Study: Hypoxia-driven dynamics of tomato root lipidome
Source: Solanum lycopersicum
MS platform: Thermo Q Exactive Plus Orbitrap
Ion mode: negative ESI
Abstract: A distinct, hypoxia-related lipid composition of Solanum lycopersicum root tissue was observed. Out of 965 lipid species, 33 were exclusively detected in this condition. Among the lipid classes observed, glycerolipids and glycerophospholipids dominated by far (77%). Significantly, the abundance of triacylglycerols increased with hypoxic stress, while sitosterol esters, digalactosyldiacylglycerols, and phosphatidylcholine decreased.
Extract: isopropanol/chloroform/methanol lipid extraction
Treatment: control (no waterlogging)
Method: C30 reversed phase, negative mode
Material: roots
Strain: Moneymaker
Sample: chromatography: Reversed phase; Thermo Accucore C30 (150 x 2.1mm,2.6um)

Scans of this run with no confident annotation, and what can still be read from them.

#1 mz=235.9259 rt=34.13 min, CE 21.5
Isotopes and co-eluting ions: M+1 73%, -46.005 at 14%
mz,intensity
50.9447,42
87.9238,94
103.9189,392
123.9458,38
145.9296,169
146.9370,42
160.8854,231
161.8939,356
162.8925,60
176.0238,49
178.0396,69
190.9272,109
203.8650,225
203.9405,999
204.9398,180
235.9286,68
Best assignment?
Reads as inorganic or metal-containing ion. Confidence 0.80.

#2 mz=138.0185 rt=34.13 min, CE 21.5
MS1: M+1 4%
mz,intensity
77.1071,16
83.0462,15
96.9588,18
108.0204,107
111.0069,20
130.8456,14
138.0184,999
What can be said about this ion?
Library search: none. No formula scored well. Losses from the precursor: HCN to 111.0069.

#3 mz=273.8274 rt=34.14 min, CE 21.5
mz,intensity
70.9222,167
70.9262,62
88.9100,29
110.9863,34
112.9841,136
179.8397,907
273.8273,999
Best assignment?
Reads as inorganic or metal-containing ion. Confidence 0.80.

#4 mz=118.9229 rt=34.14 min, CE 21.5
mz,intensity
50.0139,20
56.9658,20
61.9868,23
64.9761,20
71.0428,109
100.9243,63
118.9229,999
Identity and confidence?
Reads as inorganic or metal-containing ion. A better scan would help confirm this. Confidence 0.78. The spectrum may be mixed.

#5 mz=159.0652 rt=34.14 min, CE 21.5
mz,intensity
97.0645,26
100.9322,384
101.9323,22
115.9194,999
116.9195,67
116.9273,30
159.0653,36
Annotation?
Reads as inorganic or metal-containing ion. Confidence 0.80. The spectrum may be mixed.

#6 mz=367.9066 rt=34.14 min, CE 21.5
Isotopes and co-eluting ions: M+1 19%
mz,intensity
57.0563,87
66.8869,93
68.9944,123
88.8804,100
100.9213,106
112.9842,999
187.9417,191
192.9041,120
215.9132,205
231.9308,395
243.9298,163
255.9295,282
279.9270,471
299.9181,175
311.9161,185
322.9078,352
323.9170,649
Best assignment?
Reads as inorganic or metal-containing ion. Confidence 0.80.

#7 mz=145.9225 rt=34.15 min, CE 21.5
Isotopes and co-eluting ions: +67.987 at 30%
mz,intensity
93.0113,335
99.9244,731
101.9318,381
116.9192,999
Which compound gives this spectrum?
Reads as inorganic or metal-containing ion. Confidence 0.80.

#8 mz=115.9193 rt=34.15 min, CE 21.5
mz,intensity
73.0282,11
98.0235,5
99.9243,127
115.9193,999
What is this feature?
Reads as inorganic or metal-containing ion. Confidence 0.80.

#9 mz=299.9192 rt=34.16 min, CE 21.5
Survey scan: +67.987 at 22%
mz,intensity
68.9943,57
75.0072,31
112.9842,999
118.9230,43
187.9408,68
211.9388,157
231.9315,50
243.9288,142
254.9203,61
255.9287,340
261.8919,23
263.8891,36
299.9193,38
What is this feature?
Reads as inorganic or metal-containing ion. Confidence 0.80.

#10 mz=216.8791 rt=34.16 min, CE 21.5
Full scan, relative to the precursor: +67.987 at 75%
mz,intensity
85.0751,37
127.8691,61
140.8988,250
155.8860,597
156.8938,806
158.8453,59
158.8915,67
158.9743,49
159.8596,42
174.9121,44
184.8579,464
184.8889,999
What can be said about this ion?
Reads as inorganic or metal-containing ion. Confidence 0.80.

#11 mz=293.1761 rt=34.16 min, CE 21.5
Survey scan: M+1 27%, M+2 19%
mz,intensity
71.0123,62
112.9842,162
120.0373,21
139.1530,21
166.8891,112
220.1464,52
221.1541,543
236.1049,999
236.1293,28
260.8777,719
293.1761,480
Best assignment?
Ion C17H25O4-, likely [M-H]- of C17H26O4; structure open. A better scan would help confirm this. Confidence 0.86.

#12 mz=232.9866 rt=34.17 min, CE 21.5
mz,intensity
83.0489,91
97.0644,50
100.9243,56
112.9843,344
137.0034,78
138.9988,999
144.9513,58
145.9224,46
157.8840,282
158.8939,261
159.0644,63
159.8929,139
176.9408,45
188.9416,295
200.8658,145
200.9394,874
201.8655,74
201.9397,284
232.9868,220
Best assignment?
Reads as inorganic or metal-containing ion. Confidence 0.80. The spectrum may be mixed.

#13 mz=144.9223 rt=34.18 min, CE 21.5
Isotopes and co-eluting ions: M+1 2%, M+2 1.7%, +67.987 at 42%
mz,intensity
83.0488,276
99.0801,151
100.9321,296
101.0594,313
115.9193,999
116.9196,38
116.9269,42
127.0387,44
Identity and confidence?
Reads as inorganic or metal-containing ion. Confidence 0.80.

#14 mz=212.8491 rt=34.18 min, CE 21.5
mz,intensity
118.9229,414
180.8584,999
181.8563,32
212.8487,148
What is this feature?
Reads as inorganic or metal-containing ion. Confidence 0.80. The spectrum may be mixed.

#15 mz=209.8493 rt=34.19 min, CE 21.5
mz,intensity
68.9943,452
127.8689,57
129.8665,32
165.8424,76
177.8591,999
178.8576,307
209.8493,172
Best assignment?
Reads as inorganic or metal-containing ion. Confidence 0.80.

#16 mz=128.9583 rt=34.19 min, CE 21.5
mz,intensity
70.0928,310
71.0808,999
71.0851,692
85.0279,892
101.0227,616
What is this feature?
Reads as inorganic or metal-containing ion. A better scan would help confirm this. Confidence 0.78. The spectrum may be mixed.
